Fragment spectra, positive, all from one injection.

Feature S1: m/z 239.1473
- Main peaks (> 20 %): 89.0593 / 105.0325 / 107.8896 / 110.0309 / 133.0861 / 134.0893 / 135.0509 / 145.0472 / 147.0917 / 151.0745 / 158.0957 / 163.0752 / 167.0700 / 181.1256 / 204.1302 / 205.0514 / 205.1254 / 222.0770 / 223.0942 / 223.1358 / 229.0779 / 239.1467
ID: By mass alone: 89.0593 C4H9O2+. Retention time: 1.8 min.

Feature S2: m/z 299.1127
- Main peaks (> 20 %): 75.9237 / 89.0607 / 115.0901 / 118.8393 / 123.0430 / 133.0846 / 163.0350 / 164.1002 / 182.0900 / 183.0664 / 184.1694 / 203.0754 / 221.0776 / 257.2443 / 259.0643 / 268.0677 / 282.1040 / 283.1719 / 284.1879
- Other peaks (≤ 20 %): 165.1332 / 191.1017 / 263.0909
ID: Neutral losses: 2 H2O to 263.0909. By mass alone: 89.0607 C4H9O2+. Retention time: 2.2 min.

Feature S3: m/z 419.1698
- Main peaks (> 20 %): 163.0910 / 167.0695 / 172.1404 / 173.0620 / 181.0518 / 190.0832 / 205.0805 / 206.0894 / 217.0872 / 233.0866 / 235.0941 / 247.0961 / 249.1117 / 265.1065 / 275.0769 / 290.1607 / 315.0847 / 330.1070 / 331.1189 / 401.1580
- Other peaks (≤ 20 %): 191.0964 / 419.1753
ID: [M+H]+ of C22H26O8; best candidate, uncertain: syringaresinol, COc1cc(C2OCC3C(c4cc(OC)c(O)c(OC)c4)OCC23)cc(OC)c1O. Retention time: 2.8 min.

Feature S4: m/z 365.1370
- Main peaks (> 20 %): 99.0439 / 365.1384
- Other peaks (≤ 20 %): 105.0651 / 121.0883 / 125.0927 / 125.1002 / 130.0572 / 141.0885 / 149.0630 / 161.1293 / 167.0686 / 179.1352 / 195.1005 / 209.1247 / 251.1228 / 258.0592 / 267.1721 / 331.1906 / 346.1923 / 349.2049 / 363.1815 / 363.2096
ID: The ion is C20H22NaO5+. Another ion of the same compound would help confirm this. Retention time: 3.5 min.

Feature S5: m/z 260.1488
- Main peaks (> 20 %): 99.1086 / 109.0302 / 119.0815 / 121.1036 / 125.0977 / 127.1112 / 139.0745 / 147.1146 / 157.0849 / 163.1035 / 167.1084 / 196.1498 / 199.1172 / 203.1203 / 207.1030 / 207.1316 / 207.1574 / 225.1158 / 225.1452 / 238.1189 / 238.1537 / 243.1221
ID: Tentative composition C12H22NO5+. A better scan would help confirm this. Much of the strong signal is not assigned to this ion. Retention time: 3.6 min.

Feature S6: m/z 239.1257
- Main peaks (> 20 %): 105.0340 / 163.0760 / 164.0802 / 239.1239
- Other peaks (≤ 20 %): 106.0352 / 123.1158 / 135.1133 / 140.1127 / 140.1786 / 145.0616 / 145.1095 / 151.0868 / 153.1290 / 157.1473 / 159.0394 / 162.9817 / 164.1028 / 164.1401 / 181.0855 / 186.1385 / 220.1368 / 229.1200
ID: Likely formula C11H20O4 ([M+Na]+, ion C11H20NaO4+). Retention time: 4.0 min.

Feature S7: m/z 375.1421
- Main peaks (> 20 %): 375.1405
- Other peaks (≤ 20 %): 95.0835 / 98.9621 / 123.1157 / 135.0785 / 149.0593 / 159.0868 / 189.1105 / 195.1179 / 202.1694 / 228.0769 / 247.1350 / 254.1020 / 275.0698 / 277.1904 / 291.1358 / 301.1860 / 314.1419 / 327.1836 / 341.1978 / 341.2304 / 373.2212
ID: Tentative composition C18H24NaO7+. Retention time: 4.5 min.

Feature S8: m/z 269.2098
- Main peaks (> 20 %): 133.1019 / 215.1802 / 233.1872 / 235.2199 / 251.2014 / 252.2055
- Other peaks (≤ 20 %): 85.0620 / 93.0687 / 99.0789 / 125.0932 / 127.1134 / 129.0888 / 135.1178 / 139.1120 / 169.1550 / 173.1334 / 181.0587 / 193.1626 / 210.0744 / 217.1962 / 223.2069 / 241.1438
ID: Tentative composition C16H29O3+. A better scan would help confirm this. Much of the strong signal is not assigned to this ion. Retention time: 5.7 min.

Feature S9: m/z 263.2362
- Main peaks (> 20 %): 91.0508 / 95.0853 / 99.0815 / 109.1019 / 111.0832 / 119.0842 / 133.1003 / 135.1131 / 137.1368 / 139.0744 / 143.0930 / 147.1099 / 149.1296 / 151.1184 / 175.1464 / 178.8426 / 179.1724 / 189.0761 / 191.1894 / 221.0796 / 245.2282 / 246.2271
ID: By mass alone: 109.1019 C8H13+, 99.0815 C6H11O+, 95.0853 C7H11+. Retention time: 6.2 min.

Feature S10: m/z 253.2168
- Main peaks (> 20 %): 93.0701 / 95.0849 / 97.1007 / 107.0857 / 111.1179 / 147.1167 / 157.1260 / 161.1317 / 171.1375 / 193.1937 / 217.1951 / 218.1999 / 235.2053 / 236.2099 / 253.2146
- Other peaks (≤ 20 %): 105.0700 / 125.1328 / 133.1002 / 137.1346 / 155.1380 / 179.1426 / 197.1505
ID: The ion is C16H29O2+. Retention time: 6.8 min.

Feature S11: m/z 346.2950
- Main peaks (> 20 %): 121.1005 [C9H13+] / 123.1159 [C9H15+] / 135.1183 / 219.2110 [C16H27+] / 220.2165 / 237.2203 [C16H29O+] / 255.2316 [C16H31O2+ (C3H9NO2 lost)] / 311.2553 / 312.2595 / 329.2697 [C19H37O4+ (NH3 lost)]
- Other peaks (≤ 20 %): 97.0989 / 97.1159 / 105.0318 / 107.0849 [C8H11+] / 114.1004 / 149.1332 [C11H17+] / 163.0755 / 163.1512 / 164.0766 / 216.8936 / 238.2259 / 330.2690
ID: A weak lead: MG 16:1, C19H36O4, [M+NH4]+. Retention time: 6.9 min.

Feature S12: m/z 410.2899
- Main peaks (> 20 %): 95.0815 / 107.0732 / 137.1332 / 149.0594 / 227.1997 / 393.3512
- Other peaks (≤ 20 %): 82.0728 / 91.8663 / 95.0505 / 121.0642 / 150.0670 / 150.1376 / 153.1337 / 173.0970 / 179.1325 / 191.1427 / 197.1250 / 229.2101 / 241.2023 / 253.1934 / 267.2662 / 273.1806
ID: Tentative composition C23H40NO5+. Retention time: 7.9 min.

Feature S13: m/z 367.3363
- Main peaks (> 20 %): 365.1378 / 367.3374 [C27H43+ precursor]
- Other peaks (≤ 20 %): 81.0701 [C6H9+] / 93.0697 [C7H9+] / 95.0853 [C7H11+] / 97.1002 [C7H13+] / 107.0868 / 109.1039 / 131.0850 [C10H11+] / 133.1016 [C10H13+] / 145.1013 [C11H13+] / 147.1177 [C11H15+] / 159.1154 / 160.1191 / 165.1656 / 173.1326 [C13H17+] / 201.1615 / 215.1796 [C16H23+] / 227.1818 / 241.1958 [C18H25+] / 247.2430 [C18H31+] / 255.2107 [C19H27+]
ID: The ion is C27H43+. Class: Steroids and steroid derivatives. Retention time: 8.1 min.

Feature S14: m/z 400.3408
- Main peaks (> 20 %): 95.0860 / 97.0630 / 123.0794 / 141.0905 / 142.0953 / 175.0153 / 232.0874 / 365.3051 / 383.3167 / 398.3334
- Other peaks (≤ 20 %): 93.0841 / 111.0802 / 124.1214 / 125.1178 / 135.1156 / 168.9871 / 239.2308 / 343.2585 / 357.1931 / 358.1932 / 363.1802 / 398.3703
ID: By mass alone: 95.0860 C7H11+. Candidate ion formulas, none certain: C23H46NO4+ (39% of fragment height). Retention time: 8.1 min.

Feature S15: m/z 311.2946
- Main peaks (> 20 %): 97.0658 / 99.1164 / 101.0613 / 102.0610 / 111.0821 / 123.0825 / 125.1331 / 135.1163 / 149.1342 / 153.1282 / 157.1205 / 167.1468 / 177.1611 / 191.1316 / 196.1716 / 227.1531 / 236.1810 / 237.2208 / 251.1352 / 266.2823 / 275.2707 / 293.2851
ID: The ion is C20H39O2+. Much of the strong signal is not assigned to this ion. Retention time: 8.4 min.

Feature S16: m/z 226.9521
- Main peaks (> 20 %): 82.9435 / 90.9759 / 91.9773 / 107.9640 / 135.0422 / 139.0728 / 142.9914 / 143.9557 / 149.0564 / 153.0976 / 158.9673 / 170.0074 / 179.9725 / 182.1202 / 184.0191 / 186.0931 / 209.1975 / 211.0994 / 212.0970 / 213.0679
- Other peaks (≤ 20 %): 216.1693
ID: Likely inorganic or metal-containing ion. A better scan would help confirm this. Retention time: 9.7 min.

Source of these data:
Organism: Homo sapiens
Mass spectrometer: maXis
Preparation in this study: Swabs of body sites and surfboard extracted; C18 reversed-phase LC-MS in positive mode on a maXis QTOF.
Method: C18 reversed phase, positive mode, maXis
Material: skin swab: Head
Study: Surferbiome Ireland
